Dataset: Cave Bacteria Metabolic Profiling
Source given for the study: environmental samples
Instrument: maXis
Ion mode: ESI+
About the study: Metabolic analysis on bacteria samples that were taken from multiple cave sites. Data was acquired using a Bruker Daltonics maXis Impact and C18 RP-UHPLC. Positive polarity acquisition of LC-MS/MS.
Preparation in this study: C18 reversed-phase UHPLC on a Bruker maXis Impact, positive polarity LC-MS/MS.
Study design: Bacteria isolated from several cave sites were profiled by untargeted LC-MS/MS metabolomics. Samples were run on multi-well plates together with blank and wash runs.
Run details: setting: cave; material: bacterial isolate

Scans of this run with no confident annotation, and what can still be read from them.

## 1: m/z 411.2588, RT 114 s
[110.072, 2], [116.070, 16] C5H10NO2+, [117.074, 2], [129.101, 2], [144.080, 3], [167.082, 2], [169.134, 2], [171.148, 12] C9H19N2O+, [187.087, 2], [199.143, 2], [213.123, 100] C10H17N2O3+, [214.126, 9], [244.129, 2], [261.126, 2]
[M+H]+ of C20H34N4O5; probably CC(C)C(N)C(=O)NC(C(=O)N1CCCC1C(=O)N1CCCC1C(=O)O)C(C)C or a near isomer. Likely class: Polypeptides.
Structure candidates for C20H34N4O5 [M+H]+, most likely first: CC(C)C(N)C(=O)NC(C(=O)N1CCCC1C(=O)N1CCCC1C(=O)O)C(C)C (76%); not listed (24%)

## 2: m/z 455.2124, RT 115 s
[102.054, 6], [129.100, 9] C6H13N2O+, [136.075, 15] C8H10NO+, [155.081, 6] C7H11N2O2+, [167.082, 9] C8H11N2O2+, [169.133, 9] C9H17N2O+, [195.074, 6] C4H11N4O5+, [197.128, 24] C10H17N2O2+, [213.086, 6] C9H13N2O4+, [215.139, 100] C10H19N2O3+, [216.142, 8], [217.118, 32] C9H17N2O4+, [261.123, 48] C14H17N2O3+, [262.124, 7]
Ion C20H31N4O8+, likely [M+H]+ of C20H30N4O8; structure open.
Structure candidates for C20H30N4O8 [M+H]+, most likely first: CC(C)C(NC(=O)C1CCCN1C(=O)C(CCC(=O)O)NC(=O)C1CCC(=O)N1)C(=O)O (in silico) (13%); not listed (87%)

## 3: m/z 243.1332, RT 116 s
[84.046, 100] C4H6NO+, [86.097, 91] C5H12N+, [98.058, 17], [102.052, 16], [102.090, 44] C5H12NO+, [103.051, 21] C3H7N2O2+, [111.983, 15], [120.080, 36] C8H10N+, [121.063, 22] C3H9N2O3+, [129.065, 26] C5H9N2O2+, [130.062, 16], [154.092, 15], [169.075, 16], [197.126, 37]
Tentative composition C11H19N2O4+. Likely class: Carboxylic acids and derivatives.
Structure candidates, most likely first: CC(C)CC1NC(=O)C(CCC(=O)O)NC1=O as [M+H]+ (6%); Pyroglutamylleucine, CC(C)CC(NC(=O)C1CCC(=O)N1)C(=O)O as [M+H]+ (6%); gamma-Glu-Ile, CCC(C)C(NC(=O)CCC(N)C(=O)O)C(=O)O as [M+H-H2O]+ (4%); not listed (84%)

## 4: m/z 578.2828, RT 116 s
[148.061, 15], [173.128, 16] C8H17N2O2+, [185.090, 27], [201.123, 19] C9H17N2O3+, [203.102, 23] C8H15N2O4+, [217.131, 17] C8H17N4O3+, [229.154, 100] C11H21N2O3+, [245.093, 15], [259.074, 17], [268.129, 19] C12H18N3O4+, [312.191, 21], [332.126, 17], [350.137, 18], [376.191, 31]
Ion C24H44N5O9S+, likely [M+H]+ of C24H43N5O9S; structure open.

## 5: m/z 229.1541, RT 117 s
[84.081, 15] C5H10N+, [98.069, 13], [107.050, 14] C7H7O+, [110.070, 13], [110.096, 12] C7H12N+, [125.070, 100] C6H9N2O+, [143.075, 19], [144.079, 14], [153.103, 28] C8H13N2O+ loss of C3H8O2, [157.069, 13], [158.065, 19], [158.094, 16], [181.098, 52] C9H13N2O2+ loss of C2H8O, [213.069, 18]
Tentative composition C11H21N2O3+. A better scan would help confirm this.

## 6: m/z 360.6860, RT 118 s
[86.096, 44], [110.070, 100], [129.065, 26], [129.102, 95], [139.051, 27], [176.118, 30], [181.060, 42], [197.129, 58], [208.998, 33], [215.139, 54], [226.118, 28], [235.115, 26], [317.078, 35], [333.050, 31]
By mass alone: 86.096 C5H12N+. Commonly read as 86.096 (leucine or isoleucine immonium), though other structures fit.

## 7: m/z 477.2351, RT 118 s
[110.070, 8] C5H8N3+, [129.102, 8] C6H13N2O+, [144.081, 15] C10H10N+, [150.055, 33] C8H8NO2+, [151.062, 40], [157.096, 27] C7H13N2O2+, [168.065, 19] C8H10NO3+, [197.128, 9] C10H17N2O2+, [214.053, 19] C9H12NO3S+, [217.094, 15] C7H13N4O4+, [229.153, 100] C11H21N2O3+, [230.156, 15], [249.090, 19], [378.126, 12]
Ion C20H37N4O7S+, likely [M+H]+ of C20H36N4O7S; structure open.

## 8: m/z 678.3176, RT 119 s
[147.077, 22] C5H11N2O3+, [229.154, 15], [235.082, 32], [244.129, 100], [245.133, 17], [304.103, 45], [322.113, 56], [323.117, 17], [389.192, 16], [407.204, 24], [417.186, 43], [435.196, 56], [436.200, 17], [678.317, 47] C29H44N9O10+ precursor
Tentative composition C29H44N9O10+.

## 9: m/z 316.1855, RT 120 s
[84.044, 23] C4H6NO+, [84.080, 20] C5H10N+, [86.096, 30] C5H12N+, [102.054, 16] C4H8NO2+, [102.091, 39] C5H12NO+, [116.070, 75] C5H10NO2+, [128.109, 17] C7H14NO+, [130.050, 32] C5H8NO3+, [142.087, 25] C7H12NO2+, [148.058, 18], [173.127, 100] C8H17N2O2+, [174.130, 12], [227.119, 17] C14H15N2O+ loss of H11NO4, [300.171, 16]
Ion C14H26N3O5+, likely [M+H]+ of C14H25N3O5; structure open. A better scan would help confirm this.

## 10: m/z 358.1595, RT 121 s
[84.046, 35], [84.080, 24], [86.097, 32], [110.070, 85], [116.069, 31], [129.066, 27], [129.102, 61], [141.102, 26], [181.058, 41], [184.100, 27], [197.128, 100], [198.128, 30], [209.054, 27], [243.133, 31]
By mass alone: 116.069 C5H10NO2+, 86.097 C5H12N+, 84.080 C5H10N+, 84.046 C4H6NO+. Commonly read as 86.097 (leucine or isoleucine immonium), 84.080 (lysine or pipecolate immonium), 84.046 (glutamate or glutamine fragment), though other structures fit. Candidate ion formulas, none certain: C15H24N3O7+, score 0.10.

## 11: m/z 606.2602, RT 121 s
[102.054, 26] C4H8NO2+, [140.071, 20] C7H10NO2+, [147.076, 19] C5H11N2O3+, [203.102, 95] C8H15N2O4+, [215.139, 20] C10H19N2O3+, [217.081, 100] C8H13N2O5+, [231.097, 36] C9H15N2O5+, [243.136, 21], [244.129, 77] C10H18N3O4+, [245.076, 90], [245.131, 21], [328.112, 23], [346.121, 19], [376.170, 30]
Ion C24H40N5O13+, likely [M+H]+ of C24H39N5O13; structure open.

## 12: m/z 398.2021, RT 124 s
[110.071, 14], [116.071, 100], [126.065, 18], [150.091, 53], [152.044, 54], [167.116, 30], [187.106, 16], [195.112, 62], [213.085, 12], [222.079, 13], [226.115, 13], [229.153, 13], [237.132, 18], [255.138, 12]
By mass alone: 116.071 C5H10NO2+.

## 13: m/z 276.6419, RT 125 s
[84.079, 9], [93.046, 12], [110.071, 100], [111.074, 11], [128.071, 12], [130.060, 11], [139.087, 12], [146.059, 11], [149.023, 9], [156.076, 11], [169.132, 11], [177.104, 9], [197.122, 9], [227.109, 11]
Unassigned.

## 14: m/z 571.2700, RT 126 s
[185.057, 21], [187.107, 100] C8H15N2O3+, [188.110, 16], [197.126, 15], [215.137, 24], [227.102, 24], [229.155, 11] C11H21N2O3+, [230.113, 22] C9H16N3O4+, [240.096, 16], [243.133, 11], [258.107, 20], [268.092, 60], [286.101, 41], [367.159, 16]
Ion C24H39N6O10+, likely [M+H]+ of C24H38N6O10; structure open. A better scan would help confirm this.

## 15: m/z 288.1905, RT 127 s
[84.044, 29] C4H6NO+, [86.097, 82] C5H12N+, [110.072, 58] C5H8N3+, [116.070, 29] C5H10NO2+, [118.086, 40] C5H12NO2+, [120.079, 48] C8H10N+, [125.071, 29] C6H9N2O+, [129.101, 100] C6H13N2O+, [143.118, 71] C7H15N2O+, [167.119, 32] C9H15N2O+, [175.105, 27], [182.083, 61], [195.084, 32], [211.085, 98]
Ion C13H26N3O4+, likely [M+H]+ of C13H25N3O4; structure open. A better scan would help confirm this.
Structure candidates for C13H25N3O4 [M+H]+, most likely first: Leu-Gly-Val, CC(C)CC(N)C(=O)NCC(=O)NC(C(=O)O)C(C)C (17%); Ile-Gly-Val, CCC(C)C(N)C(=O)NCC(=O)NC(C(=O)O)C(C)C (11%); not listed (72%)

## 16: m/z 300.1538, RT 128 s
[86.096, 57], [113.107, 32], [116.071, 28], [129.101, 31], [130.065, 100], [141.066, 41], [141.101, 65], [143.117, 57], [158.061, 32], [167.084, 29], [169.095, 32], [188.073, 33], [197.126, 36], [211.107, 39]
By mass alone: 116.071 C5H10NO2+, 113.107 C6H13N2+, 86.096 C5H12N+. Commonly read as 86.096 (leucine or isoleucine immonium), though other structures fit. Candidate ion formulas, none certain: C12H19N7NaO+, score 0.38.

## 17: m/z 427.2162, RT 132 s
[84.083, 22], [129.068, 20] C5H9N2O2+, [129.103, 24] C6H13N2O+, [140.072, 25] C7H10NO2+, [166.095, 19], [183.149, 23] C10H19N2O+, [185.094, 19] C8H13N2O3+, [197.127, 55] C10H17N2O2+, [203.102, 45] C8H15N2O4+, [213.090, 27], [215.137, 100] C10H19N2O3+, [216.139, 24], [243.133, 19], [244.130, 30] C10H18N3O4+
Tentative composition C19H31N4O7+. A better scan would help confirm this.

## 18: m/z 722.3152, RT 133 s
[110.072, 9] C5H8N3+, [129.102, 9] C6H13N2O+, [215.137, 11], [235.117, 10], [244.126, 11] C5H18N5O6+, [267.113, 12], [323.170, 15], [331.158, 14], [428.213, 100], [429.216, 19], [577.304, 11], [605.301, 17], [720.363, 34], [722.315, 11] C32H48N7O10S+ precursor
Ion C32H48N7O10S+, likely [M+H]+ of C32H47N7O10S; structure open. A better scan would help confirm this.
Structure candidates for C32H47N7O10S [M+H]+, most likely first: CS(=O)CCC(N)C(=O)NC(Cc1ccccc1)C(=O)N1CCCC1C(=O)N1CCCC1C(=O)NC(CCC(N)=O)C(=O)NC(CO)C(=O)O (in silico) (14%); not listed (86%)

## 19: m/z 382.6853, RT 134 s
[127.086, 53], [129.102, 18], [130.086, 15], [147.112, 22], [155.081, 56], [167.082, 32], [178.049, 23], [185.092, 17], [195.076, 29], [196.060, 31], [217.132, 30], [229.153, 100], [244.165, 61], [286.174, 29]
Unassigned.

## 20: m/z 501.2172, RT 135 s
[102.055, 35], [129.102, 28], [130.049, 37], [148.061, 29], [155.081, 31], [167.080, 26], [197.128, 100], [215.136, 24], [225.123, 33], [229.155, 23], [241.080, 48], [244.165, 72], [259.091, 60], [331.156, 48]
By mass alone: 102.055 C4H8NO2+.

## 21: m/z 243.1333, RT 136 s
[81.070, 25] C6H9+, [84.044, 94] C4H6NO+, [84.082, 25] C5H10N+, [86.097, 93] C5H12N+, [96.043, 37] C5H6NO+, [102.091, 100] C5H12NO+, [120.080, 21] C8H10N+, [123.119, 34] C9H15+, [129.065, 22] C5H9N2O2+, [130.050, 20] C5H8NO3+, [130.067, 31] C9H8N+, [132.102, 21] C6H14NO2+, [197.130, 75] C10H17N2O2+ loss of CH2O2, [198.133, 30]
Ion C11H19N2O4+, likely [M+H]+ of C11H18N2O4; structure open.
Structure candidates for C11H18N2O4 [M+H]+, most likely first: Pyroglutamylleucine, CC(C)CC(NC(=O)C1CCC(=O)N1)C(=O)O (6%); CC(C)CC1NC(=O)C(CCC(=O)O)NC1=O (5%); PyroglutamylIsoleucine, CCC(C)C(NC(=O)C1CCC(=O)N1)C(=O)O (3%); not listed (86%)

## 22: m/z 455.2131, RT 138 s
[84.081, 9] C5H10N+, [153.138, 28] C9H17N2+, [167.081, 7] C8H11N2O2+, [169.132, 8] C9H17N2O+, [181.133, 22] C10H17N2O+, [195.076, 7] C9H11N2O3+, [209.128, 32] C11H17N2O2+, [210.130, 7], [213.085, 7], [215.139, 100] C10H19N2O3+, [216.141, 10], [241.081, 6], [245.113, 6] C10H17N2O5+, [338.169, 15] C16H24N3O5+
Tentative composition C20H31N4O8+.
Structure candidates for C20H32N4O9 [M+H-H2O]+, most likely first: CC(C)C(NC(=O)C1CCCN1C(=O)C(CCC(=O)O)NC(=O)C(N)CCC(=O)O)C(=O)O (in silico) (14%); not listed (86%)

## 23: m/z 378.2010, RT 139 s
[84.046, 13] C4H6NO+, [102.053, 11], [116.070, 11] C5H10NO2+, [120.079, 13], [129.102, 14] C6H13N2O+, [136.075, 42] C8H10NO+, [165.054, 13] C9H9O3+, [167.083, 16] C8H11N2O2+, [169.133, 13] C9H17N2O+, [215.139, 17] C10H19N2O3+, [233.128, 44] C13H17N2O2+, [244.166, 21] C11H22N3O3+, [279.134, 100] C14H19N2O4+ loss of C5H9NO, [280.138, 23]
Ion C19H28N3O5+, likely [M+H]+ of C19H27N3O5; structure open. Likely class: Carboxylic acids and derivatives. A better scan would help confirm this.
Structure candidates for C19H27N3O5 [M+H]+, most likely first: Tyr-Val-Pro, CC(C)C(NC(=O)C(N)Cc1ccc(O)cc1)C(=O)N1CCCC1C(=O)O (43%); Val-Tyr-Pro, CC(C)C(N)C(=O)NC(Cc1ccc(O)cc1)C(=O)N1CCCC1C(=O)O (9%); not listed (48%)

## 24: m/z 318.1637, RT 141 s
[84.081, 24] C5H10N+, [86.097, 22] C5H12N+, [102.091, 35] C5H12NO+, [116.071, 52] C5H10NO2+, [120.081, 28] C8H10N+, [129.103, 39] C6H13N2O+, [130.065, 33] C9H8N+, [136.076, 27] C8H10NO+, [147.113, 31] C6H15N2O2+, [173.128, 93] C8H17N2O2+, [181.097, 28] C9H13N2O2+, [227.117, 45], [244.165, 41] C11H22N3O3+ loss of C2H2O3, [300.170, 100]
Tentative composition C13H24N3O6+. A better scan would help confirm this.

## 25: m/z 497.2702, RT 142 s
[84.044, 8] C4H6NO+, [127.086, 45] C6H11N2O+, [133.061, 13] C4H9N2O3+, [155.081, 58] C7H11N2O2+, [169.133, 9] C9H17N2O+, [187.107, 7] C8H15N2O3+, [197.127, 12] C10H17N2O2+, [213.087, 29], [215.140, 8] C10H19N2O3+, [229.155, 7] C11H21N2O3+, [230.114, 100] C9H16N3O4+, [231.114, 11], [244.164, 7] C11H22N3O3+, [259.092, 7]
[M+H]+ of C22H36N6O7; a weak lead is CCC(C)C(NC(=O)C1CCCN1C(=O)CN)C(=O)N1CCCC1C(=O)NC(CC(N)=O)C(=O)O or something close to it. Likely class: Polypeptides.
Structure candidates for C22H36N6O7 [M+H]+, most likely first: CCC(C)C(NC(=O)C1CCCN1C(=O)CN)C(=O)N1CCCC1C(=O)NC(CC(N)=O)C(=O)O (22%); CC(C)CC(NC(=O)C1CCCN1C(=O)CN)C(=O)N1CCCC1C(=O)NC(CC(N)=O)C(=O)O (in silico) (6%); not listed (72%)

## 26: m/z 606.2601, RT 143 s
[136.074, 14], [147.077, 19] C5H11N2O3+, [197.128, 24] C10H17N2O2+, [203.103, 66] C8H15N2O4+, [215.138, 65] C10H19N2O3+, [217.082, 33] C8H13N2O5+, [231.096, 53], [243.133, 16] C11H19N2O4+, [244.128, 100] C10H18N3O4+, [244.162, 16], [245.077, 43] C9H13N2O6+, [245.130, 23], [346.124, 39], [603.310, 15]
Ion C24H40N5O13+, likely [M+H]+ of C24H39N5O13; structure open.

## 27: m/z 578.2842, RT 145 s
[175.108, 10] C7H15N2O3+, [185.092, 27] C8H13N2O3+, [203.102, 14] C8H15N2O4+, [215.139, 10] C10H19N2O3+, [229.154, 100] C11H21N2O3+, [230.158, 11], [259.074, 12], [268.129, 17] C12H18N3O4+, [312.190, 20], [332.127, 22], [350.136, 21], [358.178, 11], [376.188, 34], [514.286, 18]
Ion C24H44N5O9S+, likely [M+H]+ of C24H43N5O9S; structure open.

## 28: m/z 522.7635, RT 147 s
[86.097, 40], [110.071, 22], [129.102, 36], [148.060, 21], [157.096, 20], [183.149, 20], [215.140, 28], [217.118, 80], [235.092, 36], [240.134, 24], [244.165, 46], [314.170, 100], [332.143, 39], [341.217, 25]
By mass alone: 86.097 C5H12N+. Commonly read as 86.097 (leucine or isoleucine immonium), though other structures fit.

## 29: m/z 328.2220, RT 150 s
[86.097, 5] C5H12N+, [110.069, 3], [116.070, 23] C5H10NO2+, [129.102, 7] C6H13N2O+, [169.133, 5] C9H17N2O+, [173.129, 9] C8H17N2O2+, [183.113, 5] C9H15N2O2+, [183.149, 40] C10H19N2O+, [184.152, 9], [211.144, 4] C11H19N2O2+, [215.134, 4], [229.154, 100] C11H21N2O3+ loss of C5H9NO, [230.157, 12], [231.165, 3]
[M+H]+ of C16H29N3O4; a weak lead is Diprotin B, CC(C)CC(NC(=O)C1CCCN1C(=O)C(N)C(C)C)C(=O)O or something close to it.
Structure candidates for C16H29N3O4 [M+H]+, most likely first: Diprotin B, CC(C)CC(NC(=O)C1CCCN1C(=O)C(N)C(C)C)C(=O)O (26%); CCC(C)C(NC(=O)C1CCCN1C(=O)C(N)C(C)C)C(=O)O (14%); not listed (60%)
